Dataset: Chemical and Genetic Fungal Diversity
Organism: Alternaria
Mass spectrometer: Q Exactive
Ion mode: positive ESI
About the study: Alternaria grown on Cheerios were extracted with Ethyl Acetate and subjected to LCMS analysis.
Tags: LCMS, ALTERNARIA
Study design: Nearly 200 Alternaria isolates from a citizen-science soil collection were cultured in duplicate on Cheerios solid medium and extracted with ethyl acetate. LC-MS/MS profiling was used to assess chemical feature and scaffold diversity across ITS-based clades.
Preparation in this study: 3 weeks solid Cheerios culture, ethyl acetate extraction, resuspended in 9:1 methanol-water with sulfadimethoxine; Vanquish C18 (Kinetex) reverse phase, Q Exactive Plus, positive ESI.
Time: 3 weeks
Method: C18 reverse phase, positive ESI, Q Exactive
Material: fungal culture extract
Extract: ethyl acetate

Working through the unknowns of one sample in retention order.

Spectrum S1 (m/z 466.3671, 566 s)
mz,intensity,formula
425.341,100,C29H45O2+ loss of C2H3N
69.070,47,C5H9+
97.101,28,C7H13+
83.085,27,C6H11+
109.101,26,C8H13+
95.085,22,C7H11+
426.344,17,
313.216,17,C21H29O2+
55.055,16,C4H7+
81.070,16,C6H9+
Call: Ion formula probably C31H48NO2+. Another ion of the same compound would help confirm this. (p = 0.53)

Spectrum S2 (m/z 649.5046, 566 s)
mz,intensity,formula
163.039,100,C9H7O3+
339.289,91,C21H39O3+
275.200,48,C18H27O2+
631.492,44,C39H67O6+ loss of H2O
71.086,32,C5H11+
99.080,31,C6H11O+
141.091,31,C8H13O2+
81.070,31,C6H9+
95.085,30,C7H11+
133.101,28,C10H13+
Call: Ion formula probably C39H69O7+.

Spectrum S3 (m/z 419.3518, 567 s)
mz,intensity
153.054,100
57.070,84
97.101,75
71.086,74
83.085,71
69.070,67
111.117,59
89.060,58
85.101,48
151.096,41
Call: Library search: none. Formula: undetermined. By mass alone: 153.054 C8H9O3+, 151.096 C6H15O4+, 111.117 C8H15+, 97.101 C7H13+, 89.060 C4H9O2+, 85.101 C6H13+, 83.085 C6H11+, 71.086 C5H11+, 69.070 C5H9+, 57.070 C4H9+.

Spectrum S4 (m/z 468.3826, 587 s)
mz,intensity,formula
427.356,100,C29H47O2+ loss of C2H3N
57.070,19,C4H9+
109.101,19,C8H13+
71.086,18,C5H11+
428.360,18,
409.346,17,C29H45O+ loss of C2H5NO
95.085,15,C7H11+
85.101,15,C6H13+
69.070,14,C5H9+
97.101,11,C7H13+
Call: Ion formula probably C31H50NO2+. Another ion of the same compound would help confirm this. (p = 0.62)

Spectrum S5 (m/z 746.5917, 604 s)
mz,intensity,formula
279.231,100,C18H31O2+
81.070,100,C6H9+
95.085,95,C7H11+
109.101,72,C8H13+
67.054,64,C5H7+
123.117,53,C9H15+
137.132,22,C10H17+
173.117,19,C9H17O3+
121.101,16,
69.070,12,C5H9+
Call: Ion formula probably C45H80NO7+. (p = 0.58)

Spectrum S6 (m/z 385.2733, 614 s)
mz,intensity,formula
214.107,100,
368.258,61,
170.118,52,
173.132,40,C13H17+
95.085,37,C7H11+
107.086,28,C8H11+
196.133,27,
81.070,26,C6H9+
121.101,25,
385.275,24,C25H37O3+ (precursor)
Call: Composition C25H37O3+; not identified further. (p = 0.93)

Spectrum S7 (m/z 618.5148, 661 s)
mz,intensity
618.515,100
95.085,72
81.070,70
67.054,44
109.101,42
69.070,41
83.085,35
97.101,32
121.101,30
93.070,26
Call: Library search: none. Formula: undetermined. By mass alone: 109.101 C8H13+, 97.101 C7H13+, 95.085 C7H11+, 93.070 C7H9+, 83.085 C6H11+, 81.070 C6H9+, 69.070 C5H9+, 67.054 C5H7+.

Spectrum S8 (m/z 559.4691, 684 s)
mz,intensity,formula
81.070,100,C6H9+
95.085,93,C7H11+
67.054,62,C5H7+
109.101,55,C8H13+
559.472,49,C36H63O4+ (precursor)
69.070,47,C5H9+
541.461,44,C36H61O3+ loss of H2O
261.221,41,C18H29O+
123.117,39,C9H15+
121.101,34,
Call: Ion formula probably C36H63O4+. (p = 0.82)
